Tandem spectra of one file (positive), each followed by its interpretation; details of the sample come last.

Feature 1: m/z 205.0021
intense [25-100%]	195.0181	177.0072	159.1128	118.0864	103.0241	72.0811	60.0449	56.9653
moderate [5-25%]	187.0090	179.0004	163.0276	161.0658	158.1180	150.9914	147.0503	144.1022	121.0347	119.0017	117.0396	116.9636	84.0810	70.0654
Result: Mass differences fit CO to 177.0072, C3H2O3 to 119.0017. RT 21 s.

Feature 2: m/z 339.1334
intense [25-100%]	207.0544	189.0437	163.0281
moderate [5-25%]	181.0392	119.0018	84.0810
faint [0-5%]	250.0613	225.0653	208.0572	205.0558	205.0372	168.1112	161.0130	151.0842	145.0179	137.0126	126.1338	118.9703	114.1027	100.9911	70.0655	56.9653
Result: By mass alone: 84.0810 C5H10N+. Candidate ion formulas, none certain: C11H23N4O6S+, score 0.11. RT 24 s.

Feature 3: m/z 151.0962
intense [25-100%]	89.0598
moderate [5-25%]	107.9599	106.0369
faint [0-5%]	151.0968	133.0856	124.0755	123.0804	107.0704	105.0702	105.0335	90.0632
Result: Tentatively Triethylene glycol, OCCOCCOCCO or a related isomer (C6H14O4, [M+H]+). Likely class: Organooxygen compounds. RT 47 s.
Peak assignments: m/z 89.0598 C4H9O2+ loss of C2H6O2; m/z 107.0704 C4H11O3+ loss of C2H4O; m/z 151.0968 C6H15O4+ precursor
Structure candidates for C6H14O4 [M+H]+, most likely first: Triethylene glycol, OCCOCCOCCO, p=0.47; something else, p=0.53

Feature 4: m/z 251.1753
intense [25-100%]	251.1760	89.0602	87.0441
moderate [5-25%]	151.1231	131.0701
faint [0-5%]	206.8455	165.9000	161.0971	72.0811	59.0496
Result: Tentative composition C14H23N2O2+. RT 119 s.
Peak assignments: m/z 59.0496 C3H7O+; m/z 72.0811 C4H10N+; m/z 87.0441 C4H7O2+; m/z 151.1231 C9H15N2+; m/z 161.0971 C11H13O+ loss of C3H10N2O; m/z 251.1760 C14H23N2O2+ precursor

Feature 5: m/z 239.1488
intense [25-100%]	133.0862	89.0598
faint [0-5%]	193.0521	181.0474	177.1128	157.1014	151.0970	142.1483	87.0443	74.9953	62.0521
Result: Likely pentaethylene glycol, OCCOCCOCCOCCOCCO (C10H22O6, [M+H]+). Likely class: Organooxygen compounds. RT 128 s.
Peak assignments: m/z 89.0598 C4H9O2+ (*CCOCCO)
Structure candidates for C10H22O6 [M+H]+, most likely first: pentaethylene glycol, OCCOCCOCCOCCOCCO, p=0.89; something else, p=0.11

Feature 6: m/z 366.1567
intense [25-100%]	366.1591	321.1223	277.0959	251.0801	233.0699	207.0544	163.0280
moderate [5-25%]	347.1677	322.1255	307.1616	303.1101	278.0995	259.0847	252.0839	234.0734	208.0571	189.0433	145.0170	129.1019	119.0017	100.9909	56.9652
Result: Unknown. RT 134 s.

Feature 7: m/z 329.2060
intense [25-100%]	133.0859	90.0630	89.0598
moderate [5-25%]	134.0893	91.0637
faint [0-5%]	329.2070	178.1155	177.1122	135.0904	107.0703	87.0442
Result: By mass alone: 89.0598 C4H9O2+. Commonly read as 89.0598 (polyethylene glycol unit), though other structures fit. RT 135 s.

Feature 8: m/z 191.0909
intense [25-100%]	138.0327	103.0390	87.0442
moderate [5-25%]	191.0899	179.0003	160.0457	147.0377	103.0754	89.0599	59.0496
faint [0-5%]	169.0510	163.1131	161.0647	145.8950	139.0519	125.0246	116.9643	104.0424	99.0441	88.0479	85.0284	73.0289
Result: Ion C8H15O5+, likely [M+H]+ of C8H14O5; structure open. RT 147 s.
Peak assignments: m/z 59.0496 C3H7O+; m/z 87.0442 C4H7O2+; m/z 89.0599 C4H9O2+; m/z 103.0390 C4H7O3+ loss of C4H8O2; m/z 103.0754 C5H11O2+ loss of C3H4O3; m/z 191.0899 C8H15O5+ precursor

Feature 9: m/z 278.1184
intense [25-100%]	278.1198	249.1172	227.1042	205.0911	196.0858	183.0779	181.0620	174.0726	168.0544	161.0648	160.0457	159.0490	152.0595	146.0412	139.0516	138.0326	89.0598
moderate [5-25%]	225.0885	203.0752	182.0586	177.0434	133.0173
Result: By mass alone: 89.0598 C4H9O2+. Commonly read as 89.0598 (polyethylene glycol unit), though other structures fit. RT 171 s.

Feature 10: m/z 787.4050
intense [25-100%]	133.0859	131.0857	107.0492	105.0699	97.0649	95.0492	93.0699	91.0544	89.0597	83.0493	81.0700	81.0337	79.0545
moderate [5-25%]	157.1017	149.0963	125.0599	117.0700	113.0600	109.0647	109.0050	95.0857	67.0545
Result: By mass alone: 157.1017 C12H13+, 149.0963 C10H13O+, 131.0857 C10H11+, 125.0599 C7H9O2+, 117.0700 C9H9+, 113.0600 C6H9O2+, 109.0647 C7H9O+, 107.0492 C7H7O+, 105.0699 C8H9+, 97.0649 C6H9O+, 95.0857 C7H11+, 95.0492 C6H7O+, 93.0699 C7H9+, 91.0544 C7H7+, 89.0597 C4H9O2+, 83.0493 C5H7O+, 81.0700 C6H9+, 81.0337 C5H5O+, 79.0545 C6H7+, 67.0545 C5H7+. Commonly read as 91.0544 (benzyl or tropylium), 89.0597 (polyethylene glycol unit), though other structures fit. RT 172 s.

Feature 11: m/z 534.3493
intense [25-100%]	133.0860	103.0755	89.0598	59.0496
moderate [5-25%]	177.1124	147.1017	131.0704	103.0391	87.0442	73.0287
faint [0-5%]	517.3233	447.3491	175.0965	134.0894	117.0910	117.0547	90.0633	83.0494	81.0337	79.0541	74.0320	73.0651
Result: Likely COCCOCCOCCOCCOCCOCCOCCOCCOCCOCCOCCO (C23H48O12, [M+NH4]+). Likely class: Organooxygen compounds. RT 187 s.
Peak assignments: m/z 59.0496 C3H7O+; m/z 73.0287 C3H5O2+; m/z 87.0442 C4H7O2+; m/z 89.0598 C4H9O2+; m/z 103.0391 C4H7O3+; m/z 103.0755 C5H11O2+ (*CCOCCOC); m/z 131.0704 C6H11O3+; m/z 147.1017 C7H15O3+ (*CCOCCOCCOC); m/z 177.1124 C8H17O4+
Structure candidates for C23H48O12 [M+NH4]+, most likely first: COCCOCCOCCOCCOCCOCCOCCOCCOCCOCCOCCO, p=0.72; something else, p=0.28

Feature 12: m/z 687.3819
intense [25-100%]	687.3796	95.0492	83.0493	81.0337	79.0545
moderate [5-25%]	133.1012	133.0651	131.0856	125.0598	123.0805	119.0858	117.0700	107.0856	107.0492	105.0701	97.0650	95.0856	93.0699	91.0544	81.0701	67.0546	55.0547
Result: By mass alone: 131.0856 C10H11+, 125.0598 C7H9O2+, 123.0805 C8H11O+, 119.0858 C9H11+, 117.0700 C9H9+, 107.0856 C8H11+, 107.0492 C7H7O+, 105.0701 C8H9+, 97.0650 C6H9O+, 95.0856 C7H11+, 95.0492 C6H7O+, 93.0699 C7H9+, 91.0544 C7H7+, 83.0493 C5H7O+, 81.0701 C6H9+, 81.0337 C5H5O+, 79.0545 C6H7+, 67.0546 C5H7+, 55.0547 C4H7+. Commonly read as 91.0544 (benzyl or tropylium), though other structures fit. Candidate ion formulas, none certain: C49H51O3+, score 0.08. RT 188 s.

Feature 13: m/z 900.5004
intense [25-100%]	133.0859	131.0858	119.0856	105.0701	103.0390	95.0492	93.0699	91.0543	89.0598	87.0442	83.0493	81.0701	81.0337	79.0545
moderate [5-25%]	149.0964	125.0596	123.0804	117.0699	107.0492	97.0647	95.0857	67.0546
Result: By mass alone: 149.0964 C10H13O+, 131.0858 C10H11+, 125.0596 C7H9O2+, 123.0804 C8H11O+, 119.0856 C9H11+, 117.0699 C9H9+, 107.0492 C7H7O+, 105.0701 C8H9+, 103.0390 C4H7O3+, 97.0647 C6H9O+, 95.0857 C7H11+, 95.0492 C6H7O+, 93.0699 C7H9+, 91.0543 C7H7+, 89.0598 C4H9O2+, 87.0442 C4H7O2+, 83.0493 C5H7O+, 81.0701 C6H9+, 81.0337 C5H5O+, 79.0545 C6H7+, 67.0546 C5H7+. Commonly read as 91.0543 (benzyl or tropylium), 89.0598 (polyethylene glycol unit), though other structures fit. RT 208 s.

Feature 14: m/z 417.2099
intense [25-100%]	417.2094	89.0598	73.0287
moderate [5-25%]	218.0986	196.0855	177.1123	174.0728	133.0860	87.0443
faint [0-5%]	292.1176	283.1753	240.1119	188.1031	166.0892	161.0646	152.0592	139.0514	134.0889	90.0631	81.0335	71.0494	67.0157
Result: By mass alone: 89.0598 C4H9O2+, 87.0443 C4H7O2+, 73.0287 C3H5O2+, 71.0494 C4H7O+. Commonly read as 89.0598 (polyethylene glycol unit), though other structures fit. RT 212 s.

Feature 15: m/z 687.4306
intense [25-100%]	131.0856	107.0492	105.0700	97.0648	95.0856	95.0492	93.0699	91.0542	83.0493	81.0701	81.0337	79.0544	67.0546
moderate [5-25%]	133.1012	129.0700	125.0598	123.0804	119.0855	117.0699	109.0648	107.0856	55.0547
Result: Candidate ion formulas, none certain: C36H63O12+, score 0.66. If right, neutral C36H62O12, [M+H]+. Assuming C36H63O12+: fragments: 131.0856 C10H11+, 129.0700 C10H9+, 125.0598 C7H9O2+, 123.0804 C8H11O+, 119.0855 C9H11+, 117.0699 C9H9+, 109.0648 C7H9O+, 107.0856 C8H11+, 107.0492 C7H7O+, 105.0700 C8H9+, 97.0648 C6H9O+, 95.0856 C7H11+, 95.0492 C6H7O+, 93.0699 C7H9+, 91.0542 C7H7+, 83.0493 C5H7O+, 81.0701 C6H9+, 81.0337 C5H5O+, 79.0544 C6H7+, 67.0546 C5H7+, 55.0547 C4H7+. RT 222 s.

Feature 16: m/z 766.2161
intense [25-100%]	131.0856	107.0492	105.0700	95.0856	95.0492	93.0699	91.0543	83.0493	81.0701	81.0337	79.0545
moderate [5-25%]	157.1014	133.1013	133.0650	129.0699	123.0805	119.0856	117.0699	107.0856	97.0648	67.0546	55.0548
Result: By mass alone: 157.1014 C12H13+, 131.0856 C10H11+, 129.0699 C10H9+, 123.0805 C8H11O+, 119.0856 C9H11+, 117.0699 C9H9+, 107.0856 C8H11+, 107.0492 C7H7O+, 105.0700 C8H9+, 97.0648 C6H9O+, 95.0856 C7H11+, 95.0492 C6H7O+, 93.0699 C7H9+, 91.0543 C7H7+, 83.0493 C5H7O+, 81.0701 C6H9+, 81.0337 C5H5O+, 79.0545 C6H7+, 67.0546 C5H7+, 55.0548 C4H7+. Commonly read as 91.0543 (benzyl or tropylium), though other structures fit. RT 242 s.

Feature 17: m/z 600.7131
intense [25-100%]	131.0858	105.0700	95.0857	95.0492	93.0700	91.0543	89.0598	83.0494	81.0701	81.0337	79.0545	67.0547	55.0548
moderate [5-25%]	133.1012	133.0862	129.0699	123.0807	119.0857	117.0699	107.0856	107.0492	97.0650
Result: By mass alone: 131.0858 C10H11+, 129.0699 C10H9+, 123.0807 C8H11O+, 119.0857 C9H11+, 117.0699 C9H9+, 107.0856 C8H11+, 107.0492 C7H7O+, 105.0700 C8H9+, 97.0650 C6H9O+, 95.0857 C7H11+, 95.0492 C6H7O+, 93.0700 C7H9+, 91.0543 C7H7+, 89.0598 C4H9O2+, 83.0494 C5H7O+, 81.0701 C6H9+, 81.0337 C5H5O+, 79.0545 C6H7+, 67.0547 C5H7+, 55.0548 C4H7+. Commonly read as 91.0543 (benzyl or tropylium), 89.0598 (polyethylene glycol unit), though other structures fit. RT 250 s.

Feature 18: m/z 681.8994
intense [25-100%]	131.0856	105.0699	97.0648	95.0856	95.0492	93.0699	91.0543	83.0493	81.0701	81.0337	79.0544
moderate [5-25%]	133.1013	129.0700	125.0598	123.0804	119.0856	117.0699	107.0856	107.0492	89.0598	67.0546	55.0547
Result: By mass alone: 131.0856 C10H11+, 129.0700 C10H9+, 125.0598 C7H9O2+, 123.0804 C8H11O+, 119.0856 C9H11+, 117.0699 C9H9+, 107.0856 C8H11+, 107.0492 C7H7O+, 105.0699 C8H9+, 97.0648 C6H9O+, 95.0856 C7H11+, 95.0492 C6H7O+, 93.0699 C7H9+, 91.0543 C7H7+, 89.0598 C4H9O2+, 83.0493 C5H7O+, 81.0701 C6H9+, 81.0337 C5H5O+, 79.0544 C6H7+, 67.0546 C5H7+, 55.0547 C4H7+. Commonly read as 91.0543 (benzyl or tropylium), 89.0598 (polyethylene glycol unit), though other structures fit. RT 253 s.

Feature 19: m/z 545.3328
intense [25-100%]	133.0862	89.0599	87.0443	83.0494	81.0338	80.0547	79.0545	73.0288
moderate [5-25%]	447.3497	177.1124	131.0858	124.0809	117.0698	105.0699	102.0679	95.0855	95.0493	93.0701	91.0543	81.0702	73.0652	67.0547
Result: By mass alone: 131.0858 C10H11+, 117.0698 C9H9+, 105.0699 C8H9+, 95.0855 C7H11+, 95.0493 C6H7O+, 93.0701 C7H9+, 91.0543 C7H7+, 89.0599 C4H9O2+, 87.0443 C4H7O2+, 83.0494 C5H7O+, 81.0702 C6H9+, 81.0338 C5H5O+, 79.0545 C6H7+, 73.0652 C4H9O+, 73.0288 C3H5O2+, 67.0547 C5H7+. Commonly read as 89.0599 (polyethylene glycol unit), though other structures fit. Candidate ion formulas, none certain: C28H49O10+, score 0.42; C29H45N4O6+, score 0.10. RT 261 s.

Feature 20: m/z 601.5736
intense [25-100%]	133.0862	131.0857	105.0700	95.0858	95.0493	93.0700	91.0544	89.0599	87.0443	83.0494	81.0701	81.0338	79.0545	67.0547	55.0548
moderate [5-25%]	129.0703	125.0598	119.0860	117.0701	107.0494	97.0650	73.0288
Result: By mass alone: 131.0857 C10H11+, 129.0703 C10H9+, 125.0598 C7H9O2+, 119.0860 C9H11+, 117.0701 C9H9+, 107.0494 C7H7O+, 105.0700 C8H9+, 97.0650 C6H9O+, 95.0858 C7H11+, 95.0493 C6H7O+, 93.0700 C7H9+, 91.0544 C7H7+, 89.0599 C4H9O2+, 87.0443 C4H7O2+, 83.0494 C5H7O+, 81.0701 C6H9+, 81.0338 C5H5O+, 79.0545 C6H7+, 73.0288 C3H5O2+, 67.0547 C5H7+, 55.0548 C4H7+. Commonly read as 91.0544 (benzyl or tropylium), 89.0599 (polyethylene glycol unit), though other structures fit. RT 267 s.

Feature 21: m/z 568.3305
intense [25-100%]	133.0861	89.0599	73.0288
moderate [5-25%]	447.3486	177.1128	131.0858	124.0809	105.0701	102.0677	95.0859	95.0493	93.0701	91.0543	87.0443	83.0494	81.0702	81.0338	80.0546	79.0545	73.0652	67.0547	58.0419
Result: By mass alone: 131.0858 C10H11+, 105.0701 C8H9+, 95.0859 C7H11+, 95.0493 C6H7O+, 93.0701 C7H9+, 91.0543 C7H7+, 89.0599 C4H9O2+, 87.0443 C4H7O2+, 83.0494 C5H7O+, 81.0702 C6H9+, 81.0338 C5H5O+, 79.0545 C6H7+, 73.0652 C4H9O+, 73.0288 C3H5O2+, 67.0547 C5H7+. Commonly read as 89.0599 (polyethylene glycol unit), though other structures fit. Candidate ion formulas, none certain: C26H50NO12+, score 0.27; C30H50NO7S+, score 0.14. RT 268 s.

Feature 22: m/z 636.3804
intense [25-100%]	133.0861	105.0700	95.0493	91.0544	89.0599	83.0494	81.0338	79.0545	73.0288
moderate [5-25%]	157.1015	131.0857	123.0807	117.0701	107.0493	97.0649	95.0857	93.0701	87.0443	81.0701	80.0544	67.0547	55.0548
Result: By mass alone: 157.1015 C12H13+, 131.0857 C10H11+, 123.0807 C8H11O+, 117.0701 C9H9+, 107.0493 C7H7O+, 105.0700 C8H9+, 97.0649 C6H9O+, 95.0857 C7H11+, 95.0493 C6H7O+, 93.0701 C7H9+, 91.0544 C7H7+, 89.0599 C4H9O2+, 87.0443 C4H7O2+, 83.0494 C5H7O+, 81.0701 C6H9+, 81.0338 C5H5O+, 79.0545 C6H7+, 73.0288 C3H5O2+, 67.0547 C5H7+, 55.0548 C4H7+. Commonly read as 91.0544 (benzyl or tropylium), 89.0599 (polyethylene glycol unit), though other structures fit. Candidate ion formulas, none certain: C27H58NO15+, score 0.21. RT 274 s.

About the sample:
Sample origin: Homo sapiens
Mass spectrometer: Q Exactive
Preparation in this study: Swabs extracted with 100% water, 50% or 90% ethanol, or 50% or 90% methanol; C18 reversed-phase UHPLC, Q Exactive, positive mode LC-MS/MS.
Extract: 90% methanol
Method: C18 RP-UHPLC Q Exactive positive
Material: feces
Swab type: S1
Data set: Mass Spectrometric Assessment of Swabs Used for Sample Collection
